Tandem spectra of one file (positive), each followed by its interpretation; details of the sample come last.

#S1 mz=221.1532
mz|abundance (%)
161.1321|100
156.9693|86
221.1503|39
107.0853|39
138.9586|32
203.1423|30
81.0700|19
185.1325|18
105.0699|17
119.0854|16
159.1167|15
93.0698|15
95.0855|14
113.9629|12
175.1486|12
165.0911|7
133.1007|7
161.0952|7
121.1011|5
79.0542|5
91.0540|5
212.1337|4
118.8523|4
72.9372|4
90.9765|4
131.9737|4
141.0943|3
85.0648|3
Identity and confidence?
C14H21O2+; most likely C14H20O2 as [M+H]+. No structure assigned. Confidence 0.90. RT = 5.2 min.
Annotated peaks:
- 79.0542 = C6H7+
- 81.0700 = C6H9+
- 91.0540 = C7H7+
- 93.0698 = C7H9+
- 95.0855 = C7H11+
- 105.0699 = C8H9+
- 107.0853 = C8H11+
- 119.0854 = C9H11+
- 121.1011 = C9H13+
- 133.1007 = C10H13+ (C4H8O2 lost)
- 159.1167 = C12H15+ (C2H6O2 lost)
- 161.0952 = C11H13O+ (C3H8O lost)
- 161.1321 = C12H17+ (C2H4O2 lost)
- 165.0911 = C10H13O2+ (C4H8 lost)
- 175.1486 = C13H19+ (CH2O2 lost)
- 185.1325 = C14H17+ (2 H2O lost)
- 203.1423 = C14H19O+ (H2O lost)
Structure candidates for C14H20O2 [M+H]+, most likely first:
- C=C1CCCC2(C)CC3OC(=O)CC3CC12 (10%)
- something else (90%)

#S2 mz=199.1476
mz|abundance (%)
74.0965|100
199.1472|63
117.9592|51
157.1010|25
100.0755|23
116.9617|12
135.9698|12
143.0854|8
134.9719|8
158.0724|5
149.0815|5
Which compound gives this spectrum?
Composition C15H19+; not identified further. A better scan would help confirm this. Some main peaks are unassigned, so the spectrum may be mixed. RT = 5.3 min

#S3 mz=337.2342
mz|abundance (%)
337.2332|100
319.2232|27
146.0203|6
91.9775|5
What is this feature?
Ion formula probably C18H34NaO4+. Confidence 0.90. RT = 4.8 min.
Annotated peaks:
- 319.2232 = C18H32NaO3+ (H2O lost)
- 337.2332 = C18H34NaO4+ (precursor)

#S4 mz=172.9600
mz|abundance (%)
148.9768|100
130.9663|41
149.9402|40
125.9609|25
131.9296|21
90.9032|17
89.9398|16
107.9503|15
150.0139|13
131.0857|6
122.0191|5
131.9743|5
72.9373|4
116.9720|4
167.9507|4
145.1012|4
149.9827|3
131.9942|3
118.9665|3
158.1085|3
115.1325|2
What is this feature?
Likely inorganic or metal-containing ion. Confidence 0.80. RT = 4.9 min

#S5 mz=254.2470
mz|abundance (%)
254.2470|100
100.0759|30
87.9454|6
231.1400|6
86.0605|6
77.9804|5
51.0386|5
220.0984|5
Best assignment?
Ion formula probably C16H32NO+. Confidence 0.80. RT = 5.2 min.
Annotated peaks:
- 86.0605 = C4H8NO+
- 100.0759 = C5H10NO+
- 254.2470 = C16H32NO+ (precursor)

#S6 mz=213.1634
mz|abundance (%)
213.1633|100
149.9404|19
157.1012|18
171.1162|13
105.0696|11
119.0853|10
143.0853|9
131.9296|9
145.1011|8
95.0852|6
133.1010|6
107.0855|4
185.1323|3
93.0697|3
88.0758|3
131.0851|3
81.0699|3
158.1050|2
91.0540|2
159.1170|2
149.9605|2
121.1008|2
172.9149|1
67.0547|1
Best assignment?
Ion formula probably C16H21+. Confidence 0.64. RT = 4.9 min.
Annotated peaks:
- 67.0547 = C5H7+
- 81.0699 = C6H9+
- 91.0540 = C7H7+
- 93.0697 = C7H9+
- 95.0852 = C7H11+
- 105.0696 = C8H9+
- 107.0855 = C8H11+
- 119.0853 = C9H11+ (C7H10 lost)
- 121.1008 = C9H13+ (C7H8 lost)
- 131.0851 = C10H11+ (C6H10 lost)
- 133.1010 = C10H13+ (C6H8 lost)
- 143.0853 = C11H11+ (C5H10 lost)
- 145.1011 = C11H13+ (C5H8 lost)
- 157.1012 = C12H13+ (C4H8 lost)
- 159.1170 = C12H15+ (C4H6 lost)
- 171.1162 = C13H15+ (C3H6 lost)
- 185.1323 = C14H17+ (C2H4 lost)
- 213.1633 = C16H21+ (precursor)

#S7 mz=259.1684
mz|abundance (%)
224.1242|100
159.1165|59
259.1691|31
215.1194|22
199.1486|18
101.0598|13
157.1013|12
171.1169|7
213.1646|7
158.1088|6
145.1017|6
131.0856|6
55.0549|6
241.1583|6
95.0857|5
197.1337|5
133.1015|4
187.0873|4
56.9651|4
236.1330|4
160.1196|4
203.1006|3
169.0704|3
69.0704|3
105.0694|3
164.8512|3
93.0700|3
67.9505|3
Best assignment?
Composition C17H23O2+; not identified further. RT = 5.0 min

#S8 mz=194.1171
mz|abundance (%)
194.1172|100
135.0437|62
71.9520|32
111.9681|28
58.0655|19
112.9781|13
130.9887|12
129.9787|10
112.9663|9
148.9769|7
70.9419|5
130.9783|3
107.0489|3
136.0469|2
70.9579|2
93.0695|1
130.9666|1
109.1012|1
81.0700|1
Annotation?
C11H16NO2+; most likely C11H16NO2 as [M]+. No structure assigned. RT = 4.8 min

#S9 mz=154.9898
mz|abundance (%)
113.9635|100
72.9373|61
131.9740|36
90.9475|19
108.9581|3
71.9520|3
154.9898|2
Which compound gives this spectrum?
Likely inorganic or metal-containing ion. Confidence 0.80. RT = 5.2 min

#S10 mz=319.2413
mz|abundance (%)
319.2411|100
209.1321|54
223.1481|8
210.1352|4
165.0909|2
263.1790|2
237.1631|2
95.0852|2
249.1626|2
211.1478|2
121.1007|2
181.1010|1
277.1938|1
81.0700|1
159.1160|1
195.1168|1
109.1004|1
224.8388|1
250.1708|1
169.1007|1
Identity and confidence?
Ion formula probably C24H31+. Confidence 0.69. RT = 4.9 min.
Annotated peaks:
- 209.1321 = C16H17+
- 223.1481 = C17H19+ (C7H12 lost)
- 263.1790 = C20H23+ (C4H8 lost)
- 319.2411 = C24H31+ (precursor)

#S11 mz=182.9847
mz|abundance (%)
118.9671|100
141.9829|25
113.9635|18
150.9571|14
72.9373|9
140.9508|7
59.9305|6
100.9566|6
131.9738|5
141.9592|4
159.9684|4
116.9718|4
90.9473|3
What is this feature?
Likely inorganic or metal-containing ion. Confidence 0.80. RT = 5.3 min

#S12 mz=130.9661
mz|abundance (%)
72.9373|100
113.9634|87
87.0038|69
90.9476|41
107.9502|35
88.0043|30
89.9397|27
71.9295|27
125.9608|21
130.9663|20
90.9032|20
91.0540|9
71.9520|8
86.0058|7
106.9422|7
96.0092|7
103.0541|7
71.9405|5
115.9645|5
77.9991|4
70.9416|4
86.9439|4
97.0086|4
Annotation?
Likely inorganic or metal-containing ion. Confidence 0.80. RT = 4.8 min

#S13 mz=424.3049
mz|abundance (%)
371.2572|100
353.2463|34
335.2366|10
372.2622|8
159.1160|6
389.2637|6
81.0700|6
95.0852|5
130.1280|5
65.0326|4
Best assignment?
Tentatively 3-Dehydrocholic acid, CC(CCC(=O)O)C1CCC2C3C(O)CC4CC(=O)CCC4(C)C3CC(O)C12C (C24H38O5, [M+NH4]+). Likely class: Steroids and steroid derivatives. Confidence 0.67. RT = 4.9 min.
Annotated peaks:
- 81.0700 = C6H9+
- 95.0852 = C7H11+
- 159.1160 = C12H15+
- 335.2366 = C24H31O+ (H11NO4 lost)
- 353.2463 = C24H33O2+ (H9NO3 lost)
- 371.2572 = C24H35O3+ (2 H2O + NH3 lost)
Structure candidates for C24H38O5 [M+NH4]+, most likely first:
- 3-Dehydrocholic acid, CC(CCC(=O)O)C1CCC2C3C(O)CC4CC(=O)CCC4(C)C3CC(O)C12C (67%)
- something else (33%)

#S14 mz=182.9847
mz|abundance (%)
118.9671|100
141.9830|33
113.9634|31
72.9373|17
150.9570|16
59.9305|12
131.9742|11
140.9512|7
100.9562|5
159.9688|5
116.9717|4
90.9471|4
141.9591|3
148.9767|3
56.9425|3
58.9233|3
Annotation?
Likely inorganic or metal-containing ion. Confidence 0.80. RT = 4.9 min

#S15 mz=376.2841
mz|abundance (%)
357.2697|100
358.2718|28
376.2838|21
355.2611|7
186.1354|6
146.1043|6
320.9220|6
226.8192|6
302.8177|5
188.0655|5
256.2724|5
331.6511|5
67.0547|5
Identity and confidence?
Ion formula probably C23H38NO3+. RT = 4.9 min

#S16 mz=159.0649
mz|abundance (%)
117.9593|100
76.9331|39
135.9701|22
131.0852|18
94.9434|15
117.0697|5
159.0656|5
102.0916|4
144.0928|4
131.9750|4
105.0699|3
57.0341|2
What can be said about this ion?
Likely inorganic or metal-containing ion. Confidence 0.80. RT = 5.3 min

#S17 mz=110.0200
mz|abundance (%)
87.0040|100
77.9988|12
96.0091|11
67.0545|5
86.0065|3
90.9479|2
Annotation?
Likely magnesium adduct ion: MgC2H4N3O+. A better scan would help confirm this. Confidence 0.90. RT = 4.8 min

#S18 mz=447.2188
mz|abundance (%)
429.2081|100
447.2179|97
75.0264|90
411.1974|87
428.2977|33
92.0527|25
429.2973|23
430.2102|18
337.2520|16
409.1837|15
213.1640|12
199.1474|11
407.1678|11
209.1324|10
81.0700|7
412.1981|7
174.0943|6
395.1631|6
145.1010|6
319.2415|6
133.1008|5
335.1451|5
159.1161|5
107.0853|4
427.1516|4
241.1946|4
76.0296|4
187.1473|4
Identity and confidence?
Precursor loses H2O to 429.2081, 2 H2O to 411.1974. By mass alone: 145.1010 C11H13+, 133.1008 C10H13+, 81.0700 C6H9+. Candidate ion formulas, none certain: C25H35O5S+ (65% of fragment height). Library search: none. RT = 5.1 min

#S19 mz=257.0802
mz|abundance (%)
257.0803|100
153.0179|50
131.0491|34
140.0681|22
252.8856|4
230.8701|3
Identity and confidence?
C15H13O4+; most likely C15H12O4 as [M+H]+. No structure assigned. Confidence 0.99. RT = 5.1 min.
Annotated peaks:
- 131.0491 = C9H7O+
- 153.0179 = C7H5O4+
- 257.0803 = C15H13O4+ (precursor)
Structure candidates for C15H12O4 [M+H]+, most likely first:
- O=C1CC(=C2C=CCC=C2)Oc2cc(O)cc(O)c21 (in silico) (10%)
- Pinocembrin chalcone, O=C(C=Cc1ccccc1)c1c(O)cc(O)cc1O (7%)
- something else (83%)

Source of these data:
Source: Rattus norvegicus
MS platform: Q Exactive
Sample: material: cecum; setting: site NY; extract: 50% MeOH; method: C18 reverse phase, positive mode, Q Exactive
Data set: CMI - SEED - Cecum Metabolomics
Tags: rat, cecum, SEED, CMI
